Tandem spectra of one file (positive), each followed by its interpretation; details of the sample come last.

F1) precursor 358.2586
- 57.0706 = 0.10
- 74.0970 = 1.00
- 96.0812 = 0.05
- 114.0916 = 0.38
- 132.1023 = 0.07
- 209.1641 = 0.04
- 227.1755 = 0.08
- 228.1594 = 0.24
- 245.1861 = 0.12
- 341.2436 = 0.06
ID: The ion is C19H36NO5+. A better scan would help confirm this. tR 334 s.
Fragment ions: 57.0706: C4H9+ | 74.0970: C4H12N+ | 96.0812: C6H10N+ | 114.0916: C6H12NO+ | 132.1023: C6H14NO2+ | 228.1594: C12H22NO3+ (loss of C7H14O2)

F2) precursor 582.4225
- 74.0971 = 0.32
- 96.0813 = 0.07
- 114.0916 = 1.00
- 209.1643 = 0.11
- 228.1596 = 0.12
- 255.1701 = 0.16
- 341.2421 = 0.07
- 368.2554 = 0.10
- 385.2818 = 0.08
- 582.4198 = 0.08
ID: Tentative composition C30H56N5O6+. This ion alone may not settle the call. tR 337 s.
Fragment ions: 74.0971: C4H12N+ | 96.0813: C6H10N+ | 114.0916: C6H12NO+ | 209.1643: C10H19N5+• | 228.1596: C12H22NO3+ | 255.1701: C13H23N2O3+ | 368.2554: C19H34N3O4+ | 385.2818: C19H37N4O4+ (loss of C11H19NO2) | 582.4198: C30H56N5O6+ precursor

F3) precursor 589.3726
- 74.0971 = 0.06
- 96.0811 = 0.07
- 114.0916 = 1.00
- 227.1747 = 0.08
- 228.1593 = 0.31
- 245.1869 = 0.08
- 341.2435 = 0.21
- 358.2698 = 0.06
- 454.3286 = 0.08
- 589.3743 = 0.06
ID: Tentative composition C29H54ClN4O6+. tR 345 s.
Candidates for C29H53ClN4O6 [M+H]+, with the chance of each: O=C(O)CCCCCNC(=O)CCCCCNC(=O)CCCCCNC(=O)CCCCCNC(=O)CCCCCl (in silico), p=15% | not listed, p=85%
Fragment ions: 74.0971: C4H12N+ | 96.0811: C6H10N+ | 114.0916: C6H12NO+ | 228.1593: C12H22NO3+ | 245.1869: C12H25N2O3+ | 341.2435: C18H33N2O4+ | 454.3286: C24H44N3O5+ (loss of C5H10ClNO) | 589.3743: C29H54ClN4O6+ precursor

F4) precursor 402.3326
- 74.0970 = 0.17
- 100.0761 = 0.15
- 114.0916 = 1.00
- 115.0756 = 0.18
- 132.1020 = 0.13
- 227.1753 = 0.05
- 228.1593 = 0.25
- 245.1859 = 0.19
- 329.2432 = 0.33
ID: Tentative composition C21H44N3O4+. tR 333 s.
Fragment ions: 74.0970: C4H12N+ | 100.0761: C5H10NO+ | 114.0916: C6H12NO+ | 115.0756: C6H11O2+ | 132.1020: C6H14NO2+ | 227.1753: C12H23N2O2+ (loss of C9H21NO2) | 228.1593: C12H22NO3+ (loss of C9H22N2O) | 245.1859: C12H25N2O3+ (loss of C9H19NO)

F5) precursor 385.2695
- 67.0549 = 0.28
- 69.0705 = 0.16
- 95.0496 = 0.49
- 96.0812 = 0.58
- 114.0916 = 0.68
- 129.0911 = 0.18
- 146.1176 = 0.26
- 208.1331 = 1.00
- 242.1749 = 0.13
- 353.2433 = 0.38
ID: Ion C20H37N2O5+, likely [M+H]+ of C20H36N2O5; structure open. tR 347 s.
Fragment ions: 67.0549: C5H7+ | 69.0705: C5H9+ | 95.0496: C6H7O+ | 96.0812: C6H10N+ | 114.0916: C6H12NO+ | 129.0911: C7H13O2+ | 146.1176: C7H16NO2+ | 208.1331: C12H18NO2+ (loss of C8H19NO3) | 242.1749: C13H24NO3+ (loss of C7H13NO2)

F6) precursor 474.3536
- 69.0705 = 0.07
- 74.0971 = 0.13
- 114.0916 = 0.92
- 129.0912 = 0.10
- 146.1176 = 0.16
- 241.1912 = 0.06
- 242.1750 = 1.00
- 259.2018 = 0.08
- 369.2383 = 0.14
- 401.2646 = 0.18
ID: Ion C24H48N3O6+, likely [M+NH4]+ of C24H44N2O6; structure open. tR 344 s.
Fragment ions: 69.0705: C5H9+ | 74.0971: C4H12N+ | 114.0916: C6H12NO+ | 129.0912: C7H13O2+ | 146.1176: C7H16NO2+ | 241.1912: C13H25N2O2+ | 242.1750: C13H24NO3+ | 259.2018: C13H27N2O3+ | 401.2646: C20H37N2O6+ (loss of C4H11N)

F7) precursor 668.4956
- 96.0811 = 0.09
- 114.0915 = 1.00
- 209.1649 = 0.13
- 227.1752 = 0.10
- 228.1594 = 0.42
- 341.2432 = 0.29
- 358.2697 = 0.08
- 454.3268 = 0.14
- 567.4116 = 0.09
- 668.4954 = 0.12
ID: Ion C35H66N5O7+, likely [M+H]+ of C35H65N5O7; structure open. tR 346 s.
Candidates for C35H65N5O7 [M+H]+, with the chance of each: CCCCC(=O)NCCCCCC(=O)NCCCCCC(=O)NCCCCCC(=O)NCCCCCC(=O)NCCCCCC(=O)O (in silico), p=7% | CC(C)CC(=O)NCCCCCC(=O)NCCCCCC(=O)NCCCCCC(=O)NCCCCCC(=O)NCCCCCC(=O)O (in silico), p=3% | not listed, p=90%
Fragment ions: 96.0811: C6H10N+ | 114.0915: C6H12NO+ | 209.1649: C12H21N2O+ | 227.1752: C12H23N2O2+ | 228.1594: C12H22NO3+ | 341.2432: C16H31N5O3+• | 567.4116: C30H55N4O6+ (loss of C5H11NO) | 668.4954: C35H66N5O7+ precursor

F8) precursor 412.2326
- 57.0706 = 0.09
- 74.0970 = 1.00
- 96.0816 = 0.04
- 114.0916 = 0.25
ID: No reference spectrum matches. No formula scored well. Small ions: 114.0916 C6H12NO+, 74.0970 C4H12N+. tR 342 s.

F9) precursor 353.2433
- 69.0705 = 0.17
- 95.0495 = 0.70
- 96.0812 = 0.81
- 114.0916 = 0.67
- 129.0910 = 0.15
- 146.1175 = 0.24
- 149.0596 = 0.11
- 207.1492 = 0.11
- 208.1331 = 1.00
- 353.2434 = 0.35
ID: Ion C19H33N2O4+, likely [M+H]+ of C19H32N2O4; structure open. Likely class: Fatty Acyls. tR 347 s.
Fragment ions: 69.0705: C5H9+ | 95.0495: C6H7O+ | 96.0812: C6H10N+ | 114.0916: C6H12NO+ | 129.0910: C7H13O2+ | 146.1175: C7H16NO2+ | 149.0596: C9H9O2+ | 207.1492: C12H19N2O+ (loss of C7H14O3) | 208.1331: C12H18NO2+ (loss of C7H15NO2) | 353.2434: C19H33N2O4+ precursor

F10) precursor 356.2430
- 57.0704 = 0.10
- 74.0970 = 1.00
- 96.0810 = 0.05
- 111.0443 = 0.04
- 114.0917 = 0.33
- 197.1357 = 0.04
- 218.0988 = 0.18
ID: Tentative composition C19H34NO5+. tR 347 s.
Fragment ions: 57.0704: C4H9+ | 74.0970: C4H12N+ | 96.0810: C6H10N+ | 111.0443: C6H7O2+ | 114.0917: C6H12NO+

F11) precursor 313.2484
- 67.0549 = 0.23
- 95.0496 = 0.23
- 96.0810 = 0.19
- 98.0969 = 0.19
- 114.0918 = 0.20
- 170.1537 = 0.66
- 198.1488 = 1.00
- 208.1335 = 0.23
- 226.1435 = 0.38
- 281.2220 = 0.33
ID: Ion C17H33N2O3+, likely [M+H]+ of C17H32N2O3; structure open. tR 341 s.
Candidates for C17H32N2O3 [M+H]+, with the chance of each: CCCCCNC(=O)CCCCC(=O)NCCCCCC=O (in silico), p=11% | not listed, p=89%
Fragment ions: 67.0549: C5H7+ | 95.0496: C6H7O+ | 96.0810: C6H10N+ | 98.0969: C6H12N+ | 114.0918: C6H12NO+ (loss of C11H21NO2) | 170.1537: C10H20NO+ (loss of C7H13NO2) | 198.1488: C11H20NO2+ (loss of C6H13NO) | 226.1435: C12H20NO3+ (loss of C5H13N)

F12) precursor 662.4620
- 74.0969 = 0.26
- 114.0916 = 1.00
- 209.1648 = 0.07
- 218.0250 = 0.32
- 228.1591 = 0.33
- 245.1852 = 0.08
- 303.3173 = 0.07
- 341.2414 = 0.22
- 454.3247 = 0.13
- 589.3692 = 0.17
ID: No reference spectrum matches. No formula scored well. Small ions: 114.0916 C6H12NO+, 74.0969 C4H12N+. tR 346 s.

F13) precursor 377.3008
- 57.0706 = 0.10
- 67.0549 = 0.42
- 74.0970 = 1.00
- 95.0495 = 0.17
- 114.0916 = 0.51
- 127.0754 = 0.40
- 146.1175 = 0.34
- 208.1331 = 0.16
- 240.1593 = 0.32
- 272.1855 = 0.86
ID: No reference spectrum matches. No formula scored well. Small ions: 146.1175 C7H16NO2+, 127.0754 C7H11O2+, 114.0916 C6H12NO+, 95.0495 C6H7O+, 74.0970 C4H12N+, 67.0549 C5H7+. tR 331 s.

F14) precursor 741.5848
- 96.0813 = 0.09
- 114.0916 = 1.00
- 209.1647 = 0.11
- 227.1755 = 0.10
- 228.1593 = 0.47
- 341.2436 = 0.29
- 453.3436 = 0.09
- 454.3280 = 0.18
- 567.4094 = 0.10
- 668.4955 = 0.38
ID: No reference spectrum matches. No formula scored well. Small ions: 114.0916 C6H12NO+, 96.0813 C6H10N+. tR 347 s.

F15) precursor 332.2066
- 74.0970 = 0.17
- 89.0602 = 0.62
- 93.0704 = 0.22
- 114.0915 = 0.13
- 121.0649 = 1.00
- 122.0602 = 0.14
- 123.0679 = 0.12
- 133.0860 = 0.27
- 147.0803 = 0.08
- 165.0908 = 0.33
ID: Tentatively 2-[2-[2-[2-(2-phenoxyethoxy)ethoxy]ethoxy]ethoxy]ethanol, OCCOCCOCCOCCOCCOc1ccccc1 (C16H26O6, [M+NH4]+). tR 339 s.
Candidates for C16H26O6 [M+NH4]+, with the chance of each: 2-[2-[2-[2-(2-phenoxyethoxy)ethoxy]ethoxy]ethoxy]ethanol, OCCOCCOCCOCCOCCOc1ccccc1, p=57% | not listed, p=43%
Fragment ions: 89.0602: C4H9O2+ | 93.0704: C7H9+ | 121.0649: C8H9O+ | 133.0860: C6H13O3+ (loss of C10H17NO3) | 147.0803: C10H11O+ (loss of C6H19NO5) | 165.0908: C10H13O2+ (loss of C6H17NO4)

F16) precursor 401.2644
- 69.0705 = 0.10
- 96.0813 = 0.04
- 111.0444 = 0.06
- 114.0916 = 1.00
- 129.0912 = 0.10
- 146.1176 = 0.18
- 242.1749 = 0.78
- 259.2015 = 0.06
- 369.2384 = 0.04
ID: Tentatively COC(=O)CCCCCNC(=O)CCCCC(=O)NCCCCCC(=O)OC or a related isomer (C20H36N2O6, [M+H]+). Likely class: Fatty Acyls. tR 344 s.
Fragment ions: 69.0705: C5H9+ | 96.0813: C6H10N+ | 111.0444: C6H7O2+ | 114.0916: C6H12NO+ | 129.0912: C7H13O2+ | 146.1176: C7H16NO2+ | 242.1749: C13H24NO3+ (loss of C7H13NO3) | 259.2015: C13H27N2O3+ (loss of C7H10O3) | 369.2384: C19H33N2O5+ (loss of CH4O)

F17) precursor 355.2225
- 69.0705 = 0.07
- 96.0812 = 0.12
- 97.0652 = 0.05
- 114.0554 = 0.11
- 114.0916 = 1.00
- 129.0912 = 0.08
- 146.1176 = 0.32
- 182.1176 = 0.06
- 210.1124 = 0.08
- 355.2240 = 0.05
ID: Ion C18H31N2O5+, likely [M+H]+ of C18H30N2O5; structure open. tR 343 s.
Candidates for C18H30N2O5 [M+H]+, with the chance of each: COC(=O)CCCCCNC(=O)CCCCCN1C(=O)CC(C)C1=O (in silico), p=11% | not listed, p=89%
Fragment ions: 69.0705: C5H9+ | 96.0812: C6H10N+ | 97.0652: C6H9O+ | 114.0554: C5H8NO2+ | 114.0916: C6H12NO+ | 129.0912: C7H13O2+ | 146.1176: C7H16NO2+ | 182.1176: C10H16NO2+ (loss of C8H15NO3) | 210.1124: C11H16NO3+ (loss of C7H15NO2) | 355.2240: C18H31N2O5+ precursor

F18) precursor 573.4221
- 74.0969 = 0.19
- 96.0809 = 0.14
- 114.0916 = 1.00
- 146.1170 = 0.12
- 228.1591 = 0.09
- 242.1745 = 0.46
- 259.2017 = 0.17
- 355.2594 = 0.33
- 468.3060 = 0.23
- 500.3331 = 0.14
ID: Ion C29H57N4O7+, likely [M+NH4]+ of C29H53N3O7; structure open. tR 337 s.
Candidates for C29H53N3O7 [M+NH4]+, with the chance of each: COC(=O)CCCCCNC(=O)CCCCCNC(=O)CCCCCNC(=O)CCCCC(=O)OC(C)(C)C (in silico), p=14% | not listed, p=86%
Fragment ions: 74.0969: C4H12N+ | 96.0809: C6H10N+ | 114.0916: C6H12NO+ | 259.2017: C13H27N2O3+ | 355.2594: C19H35N2O4+ | 500.3331: C25H46N3O7+ (loss of C4H11N)

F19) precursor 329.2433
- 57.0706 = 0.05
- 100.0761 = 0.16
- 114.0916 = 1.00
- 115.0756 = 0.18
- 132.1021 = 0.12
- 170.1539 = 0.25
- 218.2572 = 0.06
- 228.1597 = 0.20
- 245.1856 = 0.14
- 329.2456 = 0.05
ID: Ion C17H33N2O4+, likely [M+H]+ of C17H32N2O4; structure open. A better scan would help confirm this. tR 335 s.
Fragment ions: 57.0706: C4H9+ | 100.0761: C5H10NO+ | 114.0916: C6H12NO+ | 115.0756: C6H11O2+ | 132.1021: C6H14NO2+ (loss of C11H19NO2) | 170.1539: C10H20NO+ (loss of C7H13NO3) | 228.1597: C12H22NO3+ (loss of C5H11NO) | 329.2456: C17H33N2O4+ precursor

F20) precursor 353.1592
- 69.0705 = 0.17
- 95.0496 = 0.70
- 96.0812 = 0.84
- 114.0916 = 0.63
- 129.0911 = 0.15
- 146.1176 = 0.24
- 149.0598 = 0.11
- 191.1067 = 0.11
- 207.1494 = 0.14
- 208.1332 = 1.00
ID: Tentative composition C18H25O7+. A better scan would help confirm this. Much of the strong signal is not assigned to this ion. tR 345 s.

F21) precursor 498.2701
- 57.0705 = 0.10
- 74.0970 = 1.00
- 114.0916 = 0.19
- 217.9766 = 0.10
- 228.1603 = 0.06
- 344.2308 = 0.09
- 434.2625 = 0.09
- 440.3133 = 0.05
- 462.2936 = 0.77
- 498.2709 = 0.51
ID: Tentative composition C25H40NO9+. This ion alone may not settle the call. tR 331 s.
Fragment ions: 57.0705: C4H9+ | 74.0970: C4H12N+ | 114.0916: C6H12NO+ | 228.1603: C12H22NO3+ | 498.2709: C25H40NO9+ precursor

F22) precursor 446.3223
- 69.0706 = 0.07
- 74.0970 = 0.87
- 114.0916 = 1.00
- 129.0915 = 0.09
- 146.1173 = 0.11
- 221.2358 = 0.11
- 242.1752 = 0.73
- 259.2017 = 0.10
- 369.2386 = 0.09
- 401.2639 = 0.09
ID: Tentative composition C22H44N3O6+. tR 345 s.
Fragment ions: 69.0706: C5H9+ | 74.0970: C4H12N+ | 114.0916: C6H12NO+ | 129.0915: C7H13O2+ | 146.1173: C7H16NO2+ | 242.1752: C13H24NO3+ | 259.2017: C13H27N2O3+ (loss of C9H17NO3) | 369.2386: C19H33N2O5+ (loss of C3H11NO)

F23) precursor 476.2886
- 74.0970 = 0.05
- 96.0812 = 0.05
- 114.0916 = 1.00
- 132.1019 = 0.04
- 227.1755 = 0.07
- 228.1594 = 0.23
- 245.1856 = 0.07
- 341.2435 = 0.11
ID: Tentative composition C23H43ClN3O5+. tR 330 s.
Candidates for C23H42ClN3O5 [M+H]+, with the chance of each: O=C(O)CCCCCNC(=O)CCCCCNC(=O)CCCCCNC(=O)CCCCCl (in silico), p=15% | not listed, p=85%
Fragment ions: 74.0970: C4H12N+ | 96.0812: C6H10N+ | 114.0916: C6H12NO+ | 132.1019: C6H14NO2+ | 227.1755: C12H23N2O2+ | 228.1594: C12H22NO3+ | 245.1856: C12H25N2O3+ | 341.2435: C18H33N2O4+ (loss of C5H10ClNO)

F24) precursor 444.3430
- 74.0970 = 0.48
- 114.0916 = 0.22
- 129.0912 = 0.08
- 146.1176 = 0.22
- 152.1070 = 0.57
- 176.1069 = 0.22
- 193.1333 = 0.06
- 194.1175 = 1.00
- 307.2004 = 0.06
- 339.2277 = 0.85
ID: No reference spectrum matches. No formula scored well. Small ions: 152.1070 C9H14NO+, 146.1176 C7H16NO2+, 129.0912 C7H13O2+, 114.0916 C6H12NO+, 74.0970 C4H12N+. tR 338 s.

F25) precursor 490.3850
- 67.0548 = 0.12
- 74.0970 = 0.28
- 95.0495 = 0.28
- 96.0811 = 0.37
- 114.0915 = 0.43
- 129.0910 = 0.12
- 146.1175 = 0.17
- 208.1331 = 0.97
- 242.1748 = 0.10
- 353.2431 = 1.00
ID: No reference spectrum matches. No formula scored well. Small ions: 146.1175 C7H16NO2+, 129.0910 C7H13O2+, 114.0915 C6H12NO+, 96.0811 C6H10N+, 95.0495 C6H7O+, 74.0970 C4H12N+, 67.0548 C5H7+. tR 347 s.

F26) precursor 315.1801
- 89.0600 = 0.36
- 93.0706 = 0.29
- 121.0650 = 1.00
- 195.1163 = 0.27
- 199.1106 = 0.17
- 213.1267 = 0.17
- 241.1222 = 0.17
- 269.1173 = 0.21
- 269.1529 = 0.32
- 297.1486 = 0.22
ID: Tentative composition C16H27O6+. tR 340 s.

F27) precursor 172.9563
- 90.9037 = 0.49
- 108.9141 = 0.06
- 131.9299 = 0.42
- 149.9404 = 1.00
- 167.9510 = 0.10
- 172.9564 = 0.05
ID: Likely inorganic or metal-containing ion. tR 348 s.

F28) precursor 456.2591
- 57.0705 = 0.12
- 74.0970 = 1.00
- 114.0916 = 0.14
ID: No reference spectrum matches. Candidate ion formulas, none certain: C23H38NO8+ (60% of fragment height). Small ions: 114.0916 C6H12NO+, 74.0970 C4H12N+. tR 331 s.

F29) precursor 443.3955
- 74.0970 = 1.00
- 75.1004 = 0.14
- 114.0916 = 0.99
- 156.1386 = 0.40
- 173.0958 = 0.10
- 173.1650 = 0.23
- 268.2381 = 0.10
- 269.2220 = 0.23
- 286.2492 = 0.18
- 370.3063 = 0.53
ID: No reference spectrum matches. No formula scored well. Small ions: 173.1650 C9H21N2O+, 156.1386 C9H18NO+, 114.0916 C6H12NO+, 74.0970 C4H12N+. tR 333 s.

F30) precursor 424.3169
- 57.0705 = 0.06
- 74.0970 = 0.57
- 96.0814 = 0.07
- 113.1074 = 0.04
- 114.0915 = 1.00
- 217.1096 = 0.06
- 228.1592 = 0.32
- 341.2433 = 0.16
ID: Tentative composition C23H42N3O4+. This ion alone may not settle the call. tR 335 s.
Fragment ions: 57.0705: C4H9+ | 74.0970: C4H12N+ | 96.0814: C6H10N+ | 113.1074: C6H13N2+ | 114.0915: C6H12NO+ | 228.1592: C12H22NO3+ (loss of C11H20N2O)

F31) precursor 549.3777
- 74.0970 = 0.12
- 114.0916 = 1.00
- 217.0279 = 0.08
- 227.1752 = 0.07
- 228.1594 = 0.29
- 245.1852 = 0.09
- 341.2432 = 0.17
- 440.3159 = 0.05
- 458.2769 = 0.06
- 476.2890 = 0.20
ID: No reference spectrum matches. No formula scored well. Small ions: 114.0916 C6H12NO+, 74.0970 C4H12N+. tR 332 s.

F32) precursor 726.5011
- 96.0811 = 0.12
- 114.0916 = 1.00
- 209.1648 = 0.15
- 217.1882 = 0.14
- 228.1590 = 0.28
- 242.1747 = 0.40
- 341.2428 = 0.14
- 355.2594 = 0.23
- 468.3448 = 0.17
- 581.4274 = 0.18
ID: Tentative composition C37H68N5O9+. tR 337 s.
Fragment ions: 96.0811: C6H10N+ | 114.0916: C6H12NO+ | 209.1648: C12H21N2O+ | 341.2428: C16H31N5O3+• | 355.2594: C19H35N2O4+ | 468.3448: C25H46N3O5+ | 581.4274: C31H57N4O6+ (loss of C6H11NO3)

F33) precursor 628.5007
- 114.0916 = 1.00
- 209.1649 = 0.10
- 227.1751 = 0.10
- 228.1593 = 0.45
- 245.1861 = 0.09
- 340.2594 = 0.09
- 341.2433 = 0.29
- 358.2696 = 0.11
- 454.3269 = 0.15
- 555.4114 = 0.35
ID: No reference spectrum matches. No formula scored well. Small ions: 114.0916 C6H12NO+. tR 334 s.

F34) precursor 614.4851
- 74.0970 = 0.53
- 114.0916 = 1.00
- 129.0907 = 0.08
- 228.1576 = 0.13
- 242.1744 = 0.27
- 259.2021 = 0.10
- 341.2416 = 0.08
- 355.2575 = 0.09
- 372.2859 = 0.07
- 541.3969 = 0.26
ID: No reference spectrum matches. No formula scored well. Small ions: 114.0916 C6H12NO+, 74.0970 C4H12N+. tR 328 s.

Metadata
Source given for the study: environmental samples
Acquired on: Q Exactive
Method: LC-MS/MS positive mode, Q Exactive
Material: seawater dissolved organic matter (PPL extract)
Setting: shipboard incubation experiment
Study: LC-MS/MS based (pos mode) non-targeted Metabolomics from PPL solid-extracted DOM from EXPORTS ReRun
Keywords: dom, EXPORTS, Marine Metabolomics
Accession: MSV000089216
